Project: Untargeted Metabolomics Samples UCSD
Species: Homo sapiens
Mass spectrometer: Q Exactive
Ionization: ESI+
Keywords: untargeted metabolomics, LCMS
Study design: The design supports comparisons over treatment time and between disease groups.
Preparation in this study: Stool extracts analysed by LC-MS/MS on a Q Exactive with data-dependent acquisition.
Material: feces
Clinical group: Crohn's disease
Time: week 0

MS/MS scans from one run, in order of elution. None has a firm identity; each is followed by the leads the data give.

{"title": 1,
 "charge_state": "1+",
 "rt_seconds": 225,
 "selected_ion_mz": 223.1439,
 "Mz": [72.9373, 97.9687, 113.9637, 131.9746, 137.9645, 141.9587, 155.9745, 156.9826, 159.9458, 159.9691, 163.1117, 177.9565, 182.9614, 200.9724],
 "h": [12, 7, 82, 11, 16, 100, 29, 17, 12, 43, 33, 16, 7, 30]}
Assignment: Ion formula probably C12H19N2O2+. Much of the strong signal is not assigned to this ion.

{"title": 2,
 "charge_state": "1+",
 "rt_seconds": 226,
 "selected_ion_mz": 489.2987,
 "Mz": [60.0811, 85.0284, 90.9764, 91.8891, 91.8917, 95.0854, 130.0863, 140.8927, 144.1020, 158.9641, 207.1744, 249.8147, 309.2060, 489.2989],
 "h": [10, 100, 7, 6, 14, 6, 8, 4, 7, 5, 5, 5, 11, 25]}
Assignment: Fragments with one fitting formula: 144.1020 C7H14NO2+, 130.0863 C6H12NO2+, 95.0854 C7H11+, 85.0284 C4H5O2+, 60.0811 C3H10N+. Often a marker: 85.0284 (the acylcarnitine marker); isomers are possible. Ranked ion formulas (unconfirmed): C24H45N2O6S+ (score 0.13, explains 51%). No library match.

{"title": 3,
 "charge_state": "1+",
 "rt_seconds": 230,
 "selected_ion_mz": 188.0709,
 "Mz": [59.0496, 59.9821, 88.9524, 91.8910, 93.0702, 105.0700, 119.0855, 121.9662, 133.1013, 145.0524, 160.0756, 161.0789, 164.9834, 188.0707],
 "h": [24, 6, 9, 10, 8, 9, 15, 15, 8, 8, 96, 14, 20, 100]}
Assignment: Losses from the precursor: CO to 160.0756. Ranked ion formulas (unconfirmed): C11H10NO2+ (score 0.78, explains 46%). Under C11H10NO2+: fragments: 160.0756 C10H10NO+, 105.0700 C8H9+. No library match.
